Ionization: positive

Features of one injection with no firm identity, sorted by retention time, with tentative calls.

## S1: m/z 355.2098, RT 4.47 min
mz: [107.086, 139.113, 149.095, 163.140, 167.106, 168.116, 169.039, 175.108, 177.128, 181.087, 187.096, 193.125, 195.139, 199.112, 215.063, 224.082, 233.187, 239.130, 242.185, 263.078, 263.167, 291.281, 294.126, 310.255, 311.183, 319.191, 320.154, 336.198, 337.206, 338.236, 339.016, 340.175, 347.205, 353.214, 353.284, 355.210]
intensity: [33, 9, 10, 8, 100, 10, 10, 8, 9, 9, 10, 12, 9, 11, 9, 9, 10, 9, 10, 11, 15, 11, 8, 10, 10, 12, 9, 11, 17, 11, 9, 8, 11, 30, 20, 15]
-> Best ion formula, uncertain: C19H31O6+. A better scan would help confirm this.

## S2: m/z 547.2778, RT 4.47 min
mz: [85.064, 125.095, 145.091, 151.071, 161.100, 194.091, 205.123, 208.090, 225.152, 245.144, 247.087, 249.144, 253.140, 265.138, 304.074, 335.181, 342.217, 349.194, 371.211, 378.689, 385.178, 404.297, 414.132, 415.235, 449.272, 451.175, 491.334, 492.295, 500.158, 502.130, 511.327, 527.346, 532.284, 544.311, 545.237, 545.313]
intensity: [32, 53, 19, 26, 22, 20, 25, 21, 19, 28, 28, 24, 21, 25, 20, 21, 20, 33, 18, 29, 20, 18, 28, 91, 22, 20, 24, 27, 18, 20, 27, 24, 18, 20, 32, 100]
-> Mass differences fit C5H8O4 to 415.235.

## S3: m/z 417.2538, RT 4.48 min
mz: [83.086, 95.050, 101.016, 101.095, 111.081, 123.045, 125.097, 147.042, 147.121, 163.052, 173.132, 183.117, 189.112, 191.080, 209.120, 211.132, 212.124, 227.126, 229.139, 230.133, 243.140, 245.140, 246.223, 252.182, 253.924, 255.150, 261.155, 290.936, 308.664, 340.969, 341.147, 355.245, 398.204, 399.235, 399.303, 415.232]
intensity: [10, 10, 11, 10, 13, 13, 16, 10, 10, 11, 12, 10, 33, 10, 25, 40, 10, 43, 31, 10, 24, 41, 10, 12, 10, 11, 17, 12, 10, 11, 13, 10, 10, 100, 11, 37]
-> Fragments with one fitting formula: 173.132 C13H17+, 83.086 C6H11+.

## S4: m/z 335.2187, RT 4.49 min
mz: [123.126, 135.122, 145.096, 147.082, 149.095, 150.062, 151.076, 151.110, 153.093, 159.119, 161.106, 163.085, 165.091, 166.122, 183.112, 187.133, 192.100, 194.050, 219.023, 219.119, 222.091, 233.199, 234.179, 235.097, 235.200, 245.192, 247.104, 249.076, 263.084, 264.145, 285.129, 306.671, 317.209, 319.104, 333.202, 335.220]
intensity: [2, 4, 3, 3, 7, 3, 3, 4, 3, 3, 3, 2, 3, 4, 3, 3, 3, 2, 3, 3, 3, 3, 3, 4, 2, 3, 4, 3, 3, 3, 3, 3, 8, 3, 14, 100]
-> No confident match or formula.

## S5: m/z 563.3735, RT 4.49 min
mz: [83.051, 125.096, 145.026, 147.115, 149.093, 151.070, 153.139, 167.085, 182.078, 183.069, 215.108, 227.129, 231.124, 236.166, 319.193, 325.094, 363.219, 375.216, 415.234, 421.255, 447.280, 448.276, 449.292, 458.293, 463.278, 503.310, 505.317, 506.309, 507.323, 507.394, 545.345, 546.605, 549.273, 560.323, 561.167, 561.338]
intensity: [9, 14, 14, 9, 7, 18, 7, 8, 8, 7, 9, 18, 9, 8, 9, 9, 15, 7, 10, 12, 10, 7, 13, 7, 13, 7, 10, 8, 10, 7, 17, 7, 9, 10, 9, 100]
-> Fragments with one fitting formula: 153.139 C9H17N2+, 125.096 C8H13O+.

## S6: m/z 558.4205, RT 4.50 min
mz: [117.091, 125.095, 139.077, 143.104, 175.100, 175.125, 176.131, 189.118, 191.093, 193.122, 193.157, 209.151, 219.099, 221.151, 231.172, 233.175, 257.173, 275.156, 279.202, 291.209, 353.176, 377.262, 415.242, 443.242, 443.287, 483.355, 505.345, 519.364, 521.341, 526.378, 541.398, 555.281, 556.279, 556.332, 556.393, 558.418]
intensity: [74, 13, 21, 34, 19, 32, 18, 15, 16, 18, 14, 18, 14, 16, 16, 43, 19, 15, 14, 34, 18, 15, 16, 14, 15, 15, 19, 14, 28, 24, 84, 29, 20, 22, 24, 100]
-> Best ion formula, uncertain: C27H60NO10+. A better scan would help confirm this.

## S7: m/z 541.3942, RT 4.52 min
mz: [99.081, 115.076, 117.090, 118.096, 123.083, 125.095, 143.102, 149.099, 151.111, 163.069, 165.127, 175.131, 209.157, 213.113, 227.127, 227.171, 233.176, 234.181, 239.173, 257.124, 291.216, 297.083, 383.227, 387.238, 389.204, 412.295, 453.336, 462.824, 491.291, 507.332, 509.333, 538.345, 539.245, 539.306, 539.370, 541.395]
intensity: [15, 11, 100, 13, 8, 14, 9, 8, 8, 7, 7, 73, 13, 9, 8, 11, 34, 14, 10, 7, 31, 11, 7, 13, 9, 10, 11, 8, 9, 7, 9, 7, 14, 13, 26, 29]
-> [M+H]+ of C27H56O10, probably PPG (9), CC(O)COC(C)COC(C)COC(C)COC(C)COC(C)COC(C)COC(C)COC(C)CO.

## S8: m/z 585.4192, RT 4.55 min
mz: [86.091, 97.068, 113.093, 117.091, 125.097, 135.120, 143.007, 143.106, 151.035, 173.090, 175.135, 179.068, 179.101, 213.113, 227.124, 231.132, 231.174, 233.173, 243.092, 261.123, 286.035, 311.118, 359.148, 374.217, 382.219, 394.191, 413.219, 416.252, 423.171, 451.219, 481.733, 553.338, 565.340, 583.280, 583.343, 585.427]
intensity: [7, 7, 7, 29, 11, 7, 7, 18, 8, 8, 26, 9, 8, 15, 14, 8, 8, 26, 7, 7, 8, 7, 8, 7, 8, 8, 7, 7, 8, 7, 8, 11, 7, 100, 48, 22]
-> Best ion formula, uncertain: C29H61O11+. A better scan would help confirm this.

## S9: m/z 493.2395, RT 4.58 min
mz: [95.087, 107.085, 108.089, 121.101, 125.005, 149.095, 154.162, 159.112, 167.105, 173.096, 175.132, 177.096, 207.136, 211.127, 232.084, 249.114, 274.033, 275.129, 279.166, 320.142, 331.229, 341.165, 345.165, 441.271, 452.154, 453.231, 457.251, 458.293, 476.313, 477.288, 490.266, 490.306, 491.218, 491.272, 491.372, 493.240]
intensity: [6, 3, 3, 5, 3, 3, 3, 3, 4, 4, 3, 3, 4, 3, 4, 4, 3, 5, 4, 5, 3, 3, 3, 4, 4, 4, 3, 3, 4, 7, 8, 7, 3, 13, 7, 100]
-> Best ion formula, uncertain: C24H38NaO9+. This ion alone may not settle the call.

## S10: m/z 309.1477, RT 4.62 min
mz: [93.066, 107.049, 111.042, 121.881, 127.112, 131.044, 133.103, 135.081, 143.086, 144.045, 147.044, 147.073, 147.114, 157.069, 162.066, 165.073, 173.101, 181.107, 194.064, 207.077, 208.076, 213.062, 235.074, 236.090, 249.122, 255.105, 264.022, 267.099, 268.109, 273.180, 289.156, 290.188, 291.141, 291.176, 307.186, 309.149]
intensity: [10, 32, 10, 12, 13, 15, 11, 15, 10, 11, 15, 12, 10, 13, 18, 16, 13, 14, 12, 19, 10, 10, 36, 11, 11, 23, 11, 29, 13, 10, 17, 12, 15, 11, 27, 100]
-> Best ion formula, uncertain: C20H21O3+.

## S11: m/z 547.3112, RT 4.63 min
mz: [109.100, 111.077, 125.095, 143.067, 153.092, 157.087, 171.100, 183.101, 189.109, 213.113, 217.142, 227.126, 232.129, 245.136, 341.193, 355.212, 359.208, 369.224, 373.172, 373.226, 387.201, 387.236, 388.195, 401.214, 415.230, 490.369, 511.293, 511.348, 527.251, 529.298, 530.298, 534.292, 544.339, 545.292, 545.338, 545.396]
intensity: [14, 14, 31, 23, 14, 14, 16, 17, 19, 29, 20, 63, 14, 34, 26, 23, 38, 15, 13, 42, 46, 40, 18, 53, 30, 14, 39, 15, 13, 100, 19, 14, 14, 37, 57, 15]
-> Mass differences fit H2O to 529.298. Fragments with one fitting formula: 109.100 C8H13+.

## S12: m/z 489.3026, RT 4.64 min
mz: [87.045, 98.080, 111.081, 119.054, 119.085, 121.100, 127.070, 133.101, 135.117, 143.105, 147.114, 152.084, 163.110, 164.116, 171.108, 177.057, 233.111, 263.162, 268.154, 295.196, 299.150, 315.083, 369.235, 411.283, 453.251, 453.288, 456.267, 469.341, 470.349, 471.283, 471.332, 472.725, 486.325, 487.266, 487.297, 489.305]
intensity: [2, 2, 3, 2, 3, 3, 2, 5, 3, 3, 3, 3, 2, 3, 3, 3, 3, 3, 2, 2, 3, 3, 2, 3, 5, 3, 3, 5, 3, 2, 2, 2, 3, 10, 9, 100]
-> Fragments with one fitting formula: 135.117 C10H15+, 133.101 C10H13+, 119.085 C9H11+, 111.081 C7H11O+.

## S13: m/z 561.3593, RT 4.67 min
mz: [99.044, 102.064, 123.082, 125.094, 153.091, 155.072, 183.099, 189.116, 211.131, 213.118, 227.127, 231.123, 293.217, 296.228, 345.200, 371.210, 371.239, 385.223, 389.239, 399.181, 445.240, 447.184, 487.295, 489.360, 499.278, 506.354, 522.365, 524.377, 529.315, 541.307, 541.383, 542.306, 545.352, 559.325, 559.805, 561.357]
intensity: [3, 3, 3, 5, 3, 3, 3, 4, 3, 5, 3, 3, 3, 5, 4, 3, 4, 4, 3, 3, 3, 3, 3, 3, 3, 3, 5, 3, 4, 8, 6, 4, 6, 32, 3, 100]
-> Fragments with one fitting formula: 99.044 C5H7O2+.

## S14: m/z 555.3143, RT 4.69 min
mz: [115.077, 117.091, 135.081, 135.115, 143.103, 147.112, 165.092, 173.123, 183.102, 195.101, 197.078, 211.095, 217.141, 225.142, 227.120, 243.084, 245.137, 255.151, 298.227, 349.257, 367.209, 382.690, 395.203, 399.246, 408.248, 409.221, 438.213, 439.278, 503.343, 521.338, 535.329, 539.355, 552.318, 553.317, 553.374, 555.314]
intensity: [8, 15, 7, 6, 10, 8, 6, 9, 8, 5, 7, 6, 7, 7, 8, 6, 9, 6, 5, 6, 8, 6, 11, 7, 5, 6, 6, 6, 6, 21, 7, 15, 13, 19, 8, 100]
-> Best ion formula, uncertain: C27H48NaO10+. This ion alone may not settle the call.

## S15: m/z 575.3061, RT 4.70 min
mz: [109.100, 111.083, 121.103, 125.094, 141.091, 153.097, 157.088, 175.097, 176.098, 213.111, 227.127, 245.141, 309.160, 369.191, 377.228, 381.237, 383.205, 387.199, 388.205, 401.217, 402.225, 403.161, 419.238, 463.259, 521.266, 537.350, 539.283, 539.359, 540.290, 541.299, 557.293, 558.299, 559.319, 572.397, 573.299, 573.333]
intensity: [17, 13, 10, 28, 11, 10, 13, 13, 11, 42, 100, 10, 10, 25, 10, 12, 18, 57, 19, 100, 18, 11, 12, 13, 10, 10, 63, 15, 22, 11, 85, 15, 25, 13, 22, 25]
assignment: [null, null, null, null, "C8H13O2+", null, null, "C8H15O4+", null, "C11H17O4+", "C12H19O4+", null, null, "C19H29O7+", null, null, "C20H31O7+", "C19H31O8+", null, "C20H33O8+", "C20H34O8+•", null, null, null, null, null, "C28H43O10+ (loss of 2 H2O)", null, "C28H44O10+•", null, "C28H45O11+ (loss of H2O)", null, null, null, null, null]
-> Best ion formula, uncertain: C28H47O12+.
